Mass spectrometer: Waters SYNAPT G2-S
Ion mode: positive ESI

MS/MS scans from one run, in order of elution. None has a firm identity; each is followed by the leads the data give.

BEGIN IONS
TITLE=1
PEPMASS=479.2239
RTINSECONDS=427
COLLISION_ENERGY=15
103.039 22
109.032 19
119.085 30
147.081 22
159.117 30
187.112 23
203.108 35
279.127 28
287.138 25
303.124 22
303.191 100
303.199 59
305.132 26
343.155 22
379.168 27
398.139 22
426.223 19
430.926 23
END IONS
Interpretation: Losses from the precursor: C6H8O6 to 303.191. Small ions: 103.039 C4H7O3+. No confident formula. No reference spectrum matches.

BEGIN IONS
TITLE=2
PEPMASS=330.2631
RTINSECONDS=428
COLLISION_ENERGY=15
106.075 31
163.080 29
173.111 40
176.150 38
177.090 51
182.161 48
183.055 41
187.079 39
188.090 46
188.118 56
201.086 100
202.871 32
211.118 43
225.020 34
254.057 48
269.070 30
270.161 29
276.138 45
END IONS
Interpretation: Ion formula probably C18H36NO4+. A better scan would help confirm this. Much of the strong signal is not assigned to this ion.

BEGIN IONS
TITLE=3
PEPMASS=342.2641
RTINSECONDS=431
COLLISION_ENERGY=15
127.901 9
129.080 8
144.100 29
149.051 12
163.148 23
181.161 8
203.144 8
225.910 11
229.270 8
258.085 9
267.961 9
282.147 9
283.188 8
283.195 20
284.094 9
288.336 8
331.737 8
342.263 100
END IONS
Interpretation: Ion formula probably C19H36NO4+.

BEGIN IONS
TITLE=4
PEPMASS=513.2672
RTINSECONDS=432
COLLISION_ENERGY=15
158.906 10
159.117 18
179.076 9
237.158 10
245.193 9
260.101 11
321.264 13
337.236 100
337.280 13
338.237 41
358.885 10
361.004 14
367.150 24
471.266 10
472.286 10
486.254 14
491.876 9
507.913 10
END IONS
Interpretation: Ion formula probably C24H42NaO10+. A better scan would help confirm this.

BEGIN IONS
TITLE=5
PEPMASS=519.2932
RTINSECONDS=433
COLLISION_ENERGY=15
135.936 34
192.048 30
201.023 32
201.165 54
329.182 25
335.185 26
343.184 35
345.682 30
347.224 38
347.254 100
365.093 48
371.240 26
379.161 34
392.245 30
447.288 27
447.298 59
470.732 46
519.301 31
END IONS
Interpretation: Ion formula probably C27H44NaO8+. A better scan would help confirm this.

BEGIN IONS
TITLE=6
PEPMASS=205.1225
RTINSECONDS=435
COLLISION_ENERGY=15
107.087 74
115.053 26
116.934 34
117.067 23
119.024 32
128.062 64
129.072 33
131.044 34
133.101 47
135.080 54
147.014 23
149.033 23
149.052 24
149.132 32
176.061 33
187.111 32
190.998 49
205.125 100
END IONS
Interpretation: Formula candidates: C13H17O2+, score 0.87. Assuming C13H17O2+: peaks explained: 187.111 C13H15O+, 149.132 C11H17+, 135.080 C9H11O+, 133.101 C10H13+, 107.087 C8H11+. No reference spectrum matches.

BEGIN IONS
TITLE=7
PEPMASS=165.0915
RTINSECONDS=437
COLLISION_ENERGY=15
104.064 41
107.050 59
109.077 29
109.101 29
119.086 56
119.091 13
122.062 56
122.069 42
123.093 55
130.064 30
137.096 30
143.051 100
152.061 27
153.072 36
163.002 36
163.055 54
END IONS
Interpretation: Ion formula probably C10H13O2+. May be an in-source fragment. Much of the strong signal is not assigned to this ion.

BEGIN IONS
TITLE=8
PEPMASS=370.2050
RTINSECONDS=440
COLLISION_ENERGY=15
119.088 46 C6H15S+
128.111 43
140.959 38
149.096 100 C10H13O+
160.043 37 C6H10NO2S+
161.084 44
163.115 46 C8H19OS+
175.111 36 C12H15O+
184.125 38
191.015 49 C10H7O2S+
198.091 46 C13H12NO+
239.183 38 C15H27S+
249.077 49
281.048 46
310.191 75
311.189 66
332.183 56
353.243 49
END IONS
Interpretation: Ion formula probably C19H32NO4S+. The call may need more than this one scan.

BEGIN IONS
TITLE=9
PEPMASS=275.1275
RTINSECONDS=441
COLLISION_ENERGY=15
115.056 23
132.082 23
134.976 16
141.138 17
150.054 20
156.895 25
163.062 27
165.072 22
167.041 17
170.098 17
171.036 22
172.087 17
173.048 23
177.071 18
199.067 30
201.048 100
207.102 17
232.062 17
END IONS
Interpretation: Small ions: 170.098 C12H12N+, 141.138 C8H17N2+, 132.082 C9H10N+. No confident formula. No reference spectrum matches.

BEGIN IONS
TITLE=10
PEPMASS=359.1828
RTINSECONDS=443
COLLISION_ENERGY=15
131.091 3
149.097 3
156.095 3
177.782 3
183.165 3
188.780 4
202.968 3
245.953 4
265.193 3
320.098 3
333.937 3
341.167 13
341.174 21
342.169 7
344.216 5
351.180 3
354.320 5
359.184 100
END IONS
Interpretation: Losses from the precursor: H2O to 341.174. No confident formula. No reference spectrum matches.

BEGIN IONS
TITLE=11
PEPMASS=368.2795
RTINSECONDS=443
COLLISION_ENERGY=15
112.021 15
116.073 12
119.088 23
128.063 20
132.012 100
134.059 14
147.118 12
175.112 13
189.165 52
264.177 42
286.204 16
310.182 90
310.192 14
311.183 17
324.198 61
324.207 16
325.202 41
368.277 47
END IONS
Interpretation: Ion formula probably C21H38NO4+. Much of the strong signal is not assigned to this ion.

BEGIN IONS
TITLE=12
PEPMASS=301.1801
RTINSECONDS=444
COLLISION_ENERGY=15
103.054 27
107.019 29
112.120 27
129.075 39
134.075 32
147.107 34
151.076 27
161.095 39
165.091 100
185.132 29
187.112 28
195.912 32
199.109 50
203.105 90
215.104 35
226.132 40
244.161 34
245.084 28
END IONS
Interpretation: No confident formula. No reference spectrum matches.

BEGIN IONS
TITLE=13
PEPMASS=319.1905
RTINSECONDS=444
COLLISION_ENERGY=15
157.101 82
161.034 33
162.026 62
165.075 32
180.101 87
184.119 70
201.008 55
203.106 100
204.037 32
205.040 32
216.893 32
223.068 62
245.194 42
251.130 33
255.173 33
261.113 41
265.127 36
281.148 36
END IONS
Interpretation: Ion formula probably C19H27O4+. Much of the strong signal is not assigned to this ion.

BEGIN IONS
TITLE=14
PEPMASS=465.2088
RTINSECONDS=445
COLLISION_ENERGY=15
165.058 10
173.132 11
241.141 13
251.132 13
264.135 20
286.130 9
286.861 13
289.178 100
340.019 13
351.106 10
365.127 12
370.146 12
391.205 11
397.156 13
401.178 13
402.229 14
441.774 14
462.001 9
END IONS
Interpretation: Losses from the precursor: C6H8O6 to 289.178. No confident formula. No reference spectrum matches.

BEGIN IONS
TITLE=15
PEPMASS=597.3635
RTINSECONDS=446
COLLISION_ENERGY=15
120.081 2
121.091 2
138.092 3
162.091 1
180.102 100 C10H14NO2+
181.106 11
182.106 1
305.187 1
END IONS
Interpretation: [M+H]+ of C33H48N4O6; best candidate, uncertain: Stercobilinogen, CCC1C(=O)NC(Cc2[nH]c(Cc3[nH]c(CC4NC(=O)C(C)C4CC)c(C)c3CCC(=O)O)c(CCC(=O)O)c2C)C1C. Likely class: Tetrapyrroles and derivatives.
Possible structures for C33H48N4O6 [M+H]+ (probability): Stercobilinogen, CCC1C(=O)NC(Cc2[nH]c(Cc3[nH]c(CC4NC(=O)C(C)C4CC)c(C)c3CCC(=O)O)c(CCC(=O)O)c2C)C1C: 0.69; other: 0.31

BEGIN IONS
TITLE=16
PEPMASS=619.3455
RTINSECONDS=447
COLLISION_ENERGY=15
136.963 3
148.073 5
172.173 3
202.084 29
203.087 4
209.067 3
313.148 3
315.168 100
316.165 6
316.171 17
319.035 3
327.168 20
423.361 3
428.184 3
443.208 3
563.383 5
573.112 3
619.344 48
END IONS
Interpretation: [M+Na]+ of C33H48N4O6, probably Stercobilinogen, CCC1C(=O)NC(Cc2[nH]c(Cc3[nH]c(CC4NC(=O)C(C)C4CC)c(C)c3CCC(=O)O)c(CCC(=O)O)c2C)C1C.
Possible structures for C33H48N4O6 [M+Na]+ (probability): Stercobilinogen, CCC1C(=O)NC(Cc2[nH]c(Cc3[nH]c(CC4NC(=O)C(C)C4CC)c(C)c3CCC(=O)O)c(CCC(=O)O)c2C)C1C: 0.72; other: 0.28

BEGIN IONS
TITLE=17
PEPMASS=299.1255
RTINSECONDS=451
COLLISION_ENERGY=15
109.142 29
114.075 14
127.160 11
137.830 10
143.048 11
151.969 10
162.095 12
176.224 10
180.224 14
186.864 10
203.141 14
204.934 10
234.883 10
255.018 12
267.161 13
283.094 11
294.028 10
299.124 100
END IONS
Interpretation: Ion formula probably C16H20NaO4+. Another ion of the same compound would help confirm this.

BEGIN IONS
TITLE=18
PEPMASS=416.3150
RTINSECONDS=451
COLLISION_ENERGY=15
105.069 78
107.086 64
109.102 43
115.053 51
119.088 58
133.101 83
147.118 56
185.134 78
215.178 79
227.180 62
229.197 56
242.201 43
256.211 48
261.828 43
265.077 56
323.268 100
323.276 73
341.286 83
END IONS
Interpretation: Ion formula probably C26H42NO3+.

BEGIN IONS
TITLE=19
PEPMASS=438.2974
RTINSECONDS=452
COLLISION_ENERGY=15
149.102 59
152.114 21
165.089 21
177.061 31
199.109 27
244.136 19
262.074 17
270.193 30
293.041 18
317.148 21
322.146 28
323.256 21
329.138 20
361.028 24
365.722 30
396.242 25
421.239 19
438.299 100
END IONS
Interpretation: The ion is C26H41NNaO3+. Another ion of the same compound would help confirm this. Much of the strong signal is not assigned to this ion.

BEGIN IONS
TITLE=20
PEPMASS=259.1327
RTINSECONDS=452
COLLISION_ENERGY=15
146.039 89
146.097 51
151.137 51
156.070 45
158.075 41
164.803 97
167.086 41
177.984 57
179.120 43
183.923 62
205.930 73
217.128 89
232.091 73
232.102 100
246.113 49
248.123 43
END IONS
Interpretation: Ion formula probably C16H19O3+. Another ion of the same compound would help confirm this. Much of the strong signal is not assigned to this ion.

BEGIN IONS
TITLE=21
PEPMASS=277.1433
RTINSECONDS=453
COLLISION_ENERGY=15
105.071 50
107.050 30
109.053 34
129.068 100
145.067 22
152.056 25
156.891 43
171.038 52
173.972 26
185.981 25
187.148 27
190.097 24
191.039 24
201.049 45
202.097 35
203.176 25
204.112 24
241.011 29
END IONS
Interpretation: Ion formula probably C16H21O4+. Another ion of the same compound would help confirm this. Much of the strong signal is not assigned to this ion.

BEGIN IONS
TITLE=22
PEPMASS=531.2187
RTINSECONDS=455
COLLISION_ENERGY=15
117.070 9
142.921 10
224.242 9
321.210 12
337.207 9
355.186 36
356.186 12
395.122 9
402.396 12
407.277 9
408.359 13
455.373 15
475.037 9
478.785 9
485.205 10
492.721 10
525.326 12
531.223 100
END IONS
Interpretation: Ion formula probably C26H36NaO10+. A better scan would help confirm this.

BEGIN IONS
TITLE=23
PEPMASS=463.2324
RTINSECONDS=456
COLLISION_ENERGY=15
121.065 34 C8H9O+
143.085 16 C11H11+
147.116 19 C11H15+
151.989 13
159.117 42 C12H15+
163.148 20 C12H19+
171.119 36
175.116 16
203.142 23 C14H19O+
219.109 17
253.194 100 C19H25+
254.206 67
271.207 50 C19H27O+
289.222 15
291.200 16
318.163 16
397.053 18
459.784 21
END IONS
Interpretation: Ion formula probably C25H35O8+.

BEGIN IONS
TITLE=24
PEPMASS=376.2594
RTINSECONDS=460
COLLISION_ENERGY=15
125.071 5 C6H9N2O+
126.054 3 C6H8NO2+
127.060 2
191.116 3
209.129 11 C11H17N2O2+
218.125 2
219.112 4 C12H15N2O2+
219.135 2
275.174 14 C16H23N2O2+
275.232 3
276.180 3
292.202 6 C16H26N3O2+
293.185 6 C16H25N2O3+
293.205 3
302.187 18 C17H24N3O2+
303.186 2
358.248 3 C21H32N3O2+
376.259 100 precursor
END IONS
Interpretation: [M+H]+ of C21H33N3O3; best candidate, uncertain: CC(C)(C)C(=O)Nc1cc(NC(=O)C(C)(C)C)cc(NC(=O)C(C)(C)C)c1. Likely class: Benzene and substituted derivatives.
Possible structures for C21H33N3O3 [M+H]+ (probability): CC(C)(C)C(=O)Nc1cc(NC(=O)C(C)(C)C)cc(NC(=O)C(C)(C)C)c1: 0.65; other: 0.35

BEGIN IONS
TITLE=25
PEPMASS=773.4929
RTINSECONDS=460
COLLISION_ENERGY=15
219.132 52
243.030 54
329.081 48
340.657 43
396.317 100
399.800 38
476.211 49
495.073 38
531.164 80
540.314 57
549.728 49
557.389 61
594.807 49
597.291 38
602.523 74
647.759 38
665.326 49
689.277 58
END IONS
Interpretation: The ion is C42H66N6NaO6+. Another ion of the same compound would help confirm this. Much of the strong signal is not assigned to this ion.
